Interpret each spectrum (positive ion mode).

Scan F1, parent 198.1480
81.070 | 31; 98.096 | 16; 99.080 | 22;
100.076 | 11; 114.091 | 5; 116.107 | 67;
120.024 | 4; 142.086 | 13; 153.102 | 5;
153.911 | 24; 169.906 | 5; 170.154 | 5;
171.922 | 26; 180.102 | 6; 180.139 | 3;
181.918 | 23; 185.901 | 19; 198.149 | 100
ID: C11H20NO2+; most likely C11H19NO2 as [M+H]+. No structure assigned. Estimated probability 0.89. RT = 1612 s.
Assigned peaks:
  81.070: C6H9+ loss of C5H11NO2
  98.096: C6H12N+ loss of C5H8O2
  99.080: C6H11O+ loss of C5H9NO
  100.076: C5H10NO+ loss of C6H10O
  114.091: C6H12NO+ loss of C5H8O
  116.107: C6H14NO+ loss of C5H6O
  142.086: C7H12NO2+ loss of C4H8
  170.154: C10H20NO+ loss of CO
  180.139: C11H18NO+ loss of H2O
  198.149: precursor
Chance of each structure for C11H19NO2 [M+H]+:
  C=CCCC(=O)NCCCCCC=O (in silico), p=13%
  N-(3-hydroxy-2,2-dimethylcyclobutyl)-3-methylbut-2-enamide, CC(C)=CC(=O)NC1CC(O)C1(C)C, p=9%
  N-(4-hydroxycyclohexyl)-3-methylbut-2-enamide, CC(C)=CC(=O)NC1CCC(O)CC1, p=3%
  something else, p=75%

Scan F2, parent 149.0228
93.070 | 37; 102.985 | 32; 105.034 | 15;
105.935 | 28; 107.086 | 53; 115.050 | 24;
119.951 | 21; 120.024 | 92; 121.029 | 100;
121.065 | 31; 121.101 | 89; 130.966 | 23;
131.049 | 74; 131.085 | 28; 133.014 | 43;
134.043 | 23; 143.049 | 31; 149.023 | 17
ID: Best ion formula, uncertain: C8H5O3+. The call may need more than this one scan. Some main peaks are unassigned, so the spectrum may be mixed. RT = 1617 s

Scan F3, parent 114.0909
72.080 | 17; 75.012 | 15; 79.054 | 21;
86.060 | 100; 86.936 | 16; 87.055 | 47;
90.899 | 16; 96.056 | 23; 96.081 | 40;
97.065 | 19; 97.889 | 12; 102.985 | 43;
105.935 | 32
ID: Best ion formula, uncertain: C6H12NO+. The call may need more than this one scan. RT = 1619 s

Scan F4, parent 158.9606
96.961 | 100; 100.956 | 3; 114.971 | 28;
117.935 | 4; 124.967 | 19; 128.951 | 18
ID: Reads as inorganic or metal-containing ion. Estimated probability 0.80. RT = 1624 s

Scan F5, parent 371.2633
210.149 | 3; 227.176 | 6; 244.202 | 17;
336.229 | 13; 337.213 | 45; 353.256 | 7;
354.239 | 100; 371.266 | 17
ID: Formula candidates: C18H35N4O4+ (score 0.87, explains 76%). If right, neutral C18H34N4O4, [M+H]+. If C18H35N4O4+: peaks explained: 354.239 C18H32N3O4+, 353.256 C18H33N4O3+, 336.229 C18H30N3O3+, 244.202 C12H26N3O2+, 227.176 C12H23N2O2+. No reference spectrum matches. RT = 1627 s

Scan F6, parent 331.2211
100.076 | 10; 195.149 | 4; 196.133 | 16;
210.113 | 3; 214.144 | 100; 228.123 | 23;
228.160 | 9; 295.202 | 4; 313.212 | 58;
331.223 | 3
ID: Losses from the precursor: H2O to 313.212. Formula candidates: C16H31N2O5+ (score 0.90, explains 90%). If right, neutral C16H30N2O5, [M+H]+. If C16H31N2O5+: main product ions: 313.212 C16H29N2O4+, 295.202 C16H27N2O3+, 228.160 C12H22NO3+, 228.123 C11H18NO4+, 214.144 C11H20NO3+, 196.133 C11H18NO2+, 100.076 C5H10NO+. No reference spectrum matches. RT = 1631 s

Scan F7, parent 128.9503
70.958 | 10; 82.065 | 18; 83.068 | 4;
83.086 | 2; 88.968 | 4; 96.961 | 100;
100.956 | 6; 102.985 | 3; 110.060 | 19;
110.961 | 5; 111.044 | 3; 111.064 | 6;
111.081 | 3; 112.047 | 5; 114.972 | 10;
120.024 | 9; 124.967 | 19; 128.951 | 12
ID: C2H3Cl2O2+; most likely C2H2Cl2O2 as [M+H]+. No structure assigned. RT = 1634 s

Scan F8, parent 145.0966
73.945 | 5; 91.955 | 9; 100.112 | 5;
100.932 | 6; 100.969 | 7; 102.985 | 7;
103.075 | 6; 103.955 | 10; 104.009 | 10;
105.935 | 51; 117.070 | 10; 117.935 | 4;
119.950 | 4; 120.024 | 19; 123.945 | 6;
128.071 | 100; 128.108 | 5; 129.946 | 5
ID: C6H13N2O2+; most likely C6H12N2O2 as [M+H]+. No structure assigned. Estimated probability 0.73. RT = 1638 s.
Assigned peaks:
  103.075: C5H11O2+ loss of CH2N2
  128.071: C6H10NO2+ loss of NH3
Chance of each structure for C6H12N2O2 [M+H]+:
  Adipamide, NC(=O)CCCCC(N)=O, p=15%
  3-methylpentanediamide, CC(CC(N)=O)CC(N)=O, p=3%
  something else, p=82%

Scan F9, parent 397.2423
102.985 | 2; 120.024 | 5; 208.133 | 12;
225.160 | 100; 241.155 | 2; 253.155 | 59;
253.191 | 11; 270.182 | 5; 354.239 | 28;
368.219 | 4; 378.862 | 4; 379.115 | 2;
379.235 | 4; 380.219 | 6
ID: Losses from the precursor: HNCO to 354.239. Formula candidates: C19H33N4O5+ (score 0.52, explains 80%). If right, neutral C19H32N4O5, [M+H]+. If C19H33N4O5+: peaks explained: 380.219 C19H30N3O5+, 368.219 C18H30N3O5+, 354.239 C18H32N3O4+, 270.182 C13H24N3O3+, 253.191 C14H25N2O2+, 253.155 C13H21N2O3+, 225.160 C12H21N2O2+, 208.133 C12H18NO2+. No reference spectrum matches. RT = 1639 s

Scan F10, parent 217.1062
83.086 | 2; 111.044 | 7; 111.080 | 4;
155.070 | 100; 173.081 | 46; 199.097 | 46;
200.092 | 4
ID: Best ion formula, uncertain: C10H17O5+. The call may need more than this one scan. Estimated probability 0.76. RT = 1644 s.
Assigned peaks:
  111.044: C6H7O2+ loss of C4H10O3
  155.070: C8H11O3+ loss of C2H6O2
  173.081: C8H13O4+ loss of C2H4O
  199.097: C10H15O4+ loss of H2O
Chance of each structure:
  bis(2-hydroxyethyl) hexanedioate, O=C(CCCCC(=O)OCCO)OCCO as [M+H-H2O]+, p=10%
  Lactone G (AA-DEG), O=C1CCCCC(=O)OCCOCCO1 as [M+H]+, p=10%
  6-[2-(2-hydroxyethoxy)ethoxy]-6-oxohexanoic acid, O=C(O)CCCCC(=O)OCCOCCO as [M+H-H2O]+, p=7%
  something else, p=73%

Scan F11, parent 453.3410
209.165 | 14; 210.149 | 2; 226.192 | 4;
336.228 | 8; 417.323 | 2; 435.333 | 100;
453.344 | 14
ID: [M+H]+ of C24H44N4O4; best candidate, uncertain: O=C1CCCCC(=O)NCCCCCCNC(=O)CCCCC(=O)NCCCCCCN1. Class: Lactams. Estimated probability 0.64. RT = 1654 s.
Assigned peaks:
  209.165: C12H21N2O+
  336.228: C18H30N3O3+ loss of C6H15NO
  435.333: C24H43N4O3+ loss of H2O
  453.344: precursor
Chance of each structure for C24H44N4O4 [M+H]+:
  O=C1CCCCC(=O)NCCCCCCNC(=O)CCCCC(=O)NCCCCCCN1, p=64%
  O=C1CCCCCNC(=O)CCCCCNC(=O)CCCCCNC(=O)CCCCCN1, p=8%
  something else, p=28%

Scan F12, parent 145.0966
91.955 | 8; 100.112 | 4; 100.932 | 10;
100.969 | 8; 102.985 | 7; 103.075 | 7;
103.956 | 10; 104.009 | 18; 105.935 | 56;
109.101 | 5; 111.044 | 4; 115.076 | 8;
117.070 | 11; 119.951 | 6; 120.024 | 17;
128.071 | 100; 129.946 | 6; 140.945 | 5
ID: C6H13N2O2+; most likely C6H12N2O2 as [M+H]+. No structure assigned. Some main peaks are unassigned, so the spectrum may be mixed. RT = 1669 s

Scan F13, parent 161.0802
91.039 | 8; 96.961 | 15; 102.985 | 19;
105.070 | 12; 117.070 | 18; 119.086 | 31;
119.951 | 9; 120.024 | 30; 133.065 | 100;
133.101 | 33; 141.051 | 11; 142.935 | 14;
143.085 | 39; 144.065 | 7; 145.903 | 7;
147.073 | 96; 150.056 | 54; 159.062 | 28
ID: Formula: undetermined. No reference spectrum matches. RT = 1680 s

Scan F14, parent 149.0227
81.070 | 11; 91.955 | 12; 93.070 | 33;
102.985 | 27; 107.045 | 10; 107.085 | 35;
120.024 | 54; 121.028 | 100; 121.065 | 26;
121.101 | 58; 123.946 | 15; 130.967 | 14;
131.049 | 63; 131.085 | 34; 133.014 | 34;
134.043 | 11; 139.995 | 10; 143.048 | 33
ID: Losses from the precursor: CO to 121.028. Formula: undetermined. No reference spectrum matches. RT = 1682 s

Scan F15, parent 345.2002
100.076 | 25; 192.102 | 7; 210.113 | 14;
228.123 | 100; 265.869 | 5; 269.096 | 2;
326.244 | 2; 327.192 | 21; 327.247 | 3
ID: C16H29N2O6+; most likely C16H28N2O6 as [M+H]+. No structure assigned. Estimated probability 0.82. RT = 1684 s.
Assigned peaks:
  100.076: C5H10NO+
  210.113: C11H16NO3+ loss of C5H13NO3
  228.123: C11H18NO4+ loss of C5H11NO2
  327.192: C16H27N2O5+ loss of H2O
Chance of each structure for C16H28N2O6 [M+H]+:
  O=C(O)CCCCNC(=O)CCCCC(=O)NCCCCC(=O)O, p=48%
  CC(C)C(NC(=O)CCCCC(=O)NC(C(=O)O)C(C)C)C(=O)O, p=5%
  something else, p=47%

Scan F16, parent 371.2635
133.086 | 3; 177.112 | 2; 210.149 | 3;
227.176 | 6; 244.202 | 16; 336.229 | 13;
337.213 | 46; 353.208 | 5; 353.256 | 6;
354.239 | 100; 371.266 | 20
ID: [M+H]+ of C18H34N4O4; a weak lead is N'-[6-[(6-amino-6-oxohexanoyl)amino]hexyl]hexanediamide, NC(=O)CCCCC(=O)NCCCCCCNC(=O)CCCCC(N)=O or something close to it. Estimated probability 0.50. RT = 1688 s.
Assigned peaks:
  227.176: C12H23N2O2+ loss of C6H12N2O2
  244.202: C12H26N3O2+ loss of C6H9NO2
  336.229: C18H30N3O3+ loss of H2O + NH3
  353.256: C18H33N4O3+ loss of H2O
  354.239: C18H32N3O4+ loss of NH3
  371.266: precursor
Chance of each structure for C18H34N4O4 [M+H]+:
  N'-[6-[(6-amino-6-oxohexanoyl)amino]hexyl]hexanediamide, NC(=O)CCCCC(=O)NCCCCCCNC(=O)CCCCC(N)=O, p=39%
  something else, p=61%

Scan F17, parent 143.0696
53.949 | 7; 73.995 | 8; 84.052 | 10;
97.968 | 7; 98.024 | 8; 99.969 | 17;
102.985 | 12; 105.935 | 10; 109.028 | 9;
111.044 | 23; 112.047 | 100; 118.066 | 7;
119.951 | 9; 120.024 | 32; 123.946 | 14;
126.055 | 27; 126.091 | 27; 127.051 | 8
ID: Losses from the precursor: CH4O to 111.044. Formula: undetermined. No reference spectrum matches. RT = 1700 s

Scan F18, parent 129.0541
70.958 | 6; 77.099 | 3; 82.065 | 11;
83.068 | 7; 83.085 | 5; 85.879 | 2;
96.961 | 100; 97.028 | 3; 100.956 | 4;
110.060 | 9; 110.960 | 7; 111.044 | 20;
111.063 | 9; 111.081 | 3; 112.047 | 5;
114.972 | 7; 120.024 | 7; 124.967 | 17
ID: Losses from the precursor: H2O to 111.044. Formula: undetermined. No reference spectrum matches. RT = 1702 s

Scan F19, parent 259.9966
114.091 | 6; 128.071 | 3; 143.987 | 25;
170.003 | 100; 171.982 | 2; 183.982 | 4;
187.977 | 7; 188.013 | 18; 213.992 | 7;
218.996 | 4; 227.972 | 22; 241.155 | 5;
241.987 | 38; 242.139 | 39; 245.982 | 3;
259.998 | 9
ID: Losses from the precursor: H2O to 241.987, CH4O to 227.972. Formula: undetermined. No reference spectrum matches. RT = 1704 s

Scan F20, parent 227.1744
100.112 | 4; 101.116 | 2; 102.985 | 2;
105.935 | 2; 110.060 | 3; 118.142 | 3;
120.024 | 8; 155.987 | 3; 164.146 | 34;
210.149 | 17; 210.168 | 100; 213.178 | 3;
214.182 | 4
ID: Best ion formula, uncertain: C12H23N2O2+. Possibly formed in the source. Some main peaks are unassigned, so the spectrum may be mixed. RT = 1709 s

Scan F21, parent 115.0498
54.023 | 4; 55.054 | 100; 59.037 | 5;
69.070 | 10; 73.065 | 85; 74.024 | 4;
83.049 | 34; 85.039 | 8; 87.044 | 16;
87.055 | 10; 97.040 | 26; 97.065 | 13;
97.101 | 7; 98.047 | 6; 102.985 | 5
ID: Best ion formula, uncertain: C4H7N2O2+. RT = 1713 s

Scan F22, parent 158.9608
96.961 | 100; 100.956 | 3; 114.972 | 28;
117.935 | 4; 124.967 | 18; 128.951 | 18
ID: Reads as inorganic or metal-containing ion. Estimated probability 0.80. RT = 1718 s

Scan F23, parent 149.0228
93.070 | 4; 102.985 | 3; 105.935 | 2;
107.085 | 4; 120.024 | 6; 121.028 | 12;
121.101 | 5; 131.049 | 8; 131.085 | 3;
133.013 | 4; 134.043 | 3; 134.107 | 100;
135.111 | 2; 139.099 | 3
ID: Best ion formula, uncertain: C8H5O3+. Some main peaks are unassigned, so the spectrum may be mixed. RT = 1720 s

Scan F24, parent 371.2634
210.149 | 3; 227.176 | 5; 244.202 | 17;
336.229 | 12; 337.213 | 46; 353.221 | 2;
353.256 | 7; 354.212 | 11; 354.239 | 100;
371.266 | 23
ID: [M+H]+ of C18H34N4O4; a weak lead is N'-[6-[(6-amino-6-oxohexanoyl)amino]hexyl]hexanediamide, NC(=O)CCCCC(=O)NCCCCCCNC(=O)CCCCC(N)=O or something close to it. Estimated probability 0.50. RT = 1724 s.
Assigned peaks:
  227.176: C12H23N2O2+ loss of C6H12N2O2
  244.202: C12H26N3O2+ loss of C6H9NO2
  336.229: C18H30N3O3+ loss of H2O + NH3
  353.256: C18H33N4O3+ loss of H2O
  354.239: C18H32N3O4+ loss of NH3
  371.266: precursor
Chance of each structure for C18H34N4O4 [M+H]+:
  N'-[6-[(6-amino-6-oxohexanoyl)amino]hexyl]hexanediamide, NC(=O)CCCCC(=O)NCCCCCCNC(=O)CCCCC(N)=O, p=39%
  something else, p=61%

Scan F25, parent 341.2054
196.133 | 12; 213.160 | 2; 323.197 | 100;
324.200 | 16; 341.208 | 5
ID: Losses from the precursor: H2O to 323.197. Formula candidates: C17H29N2O5+ (score 0.80, explains 74%). If right, neutral C17H28N2O5, [M+H]+. If C17H29N2O5+: fragments: 323.197 C17H27N2O4+, 196.133 C11H18NO2+. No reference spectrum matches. RT = 1728 s

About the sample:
Source given for the study: environmental samples
Acquired on: LTQ Orbitrap Velos Pro
Preparation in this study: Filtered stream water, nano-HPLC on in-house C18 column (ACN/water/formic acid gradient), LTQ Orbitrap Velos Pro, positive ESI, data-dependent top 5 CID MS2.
This injection: time: day 0; setting: Alex Branch stream; health: hydraulic fracturing impacted; material: stream water; treatment: DBNPA biocide; microcosm type: abiotic
Dataset: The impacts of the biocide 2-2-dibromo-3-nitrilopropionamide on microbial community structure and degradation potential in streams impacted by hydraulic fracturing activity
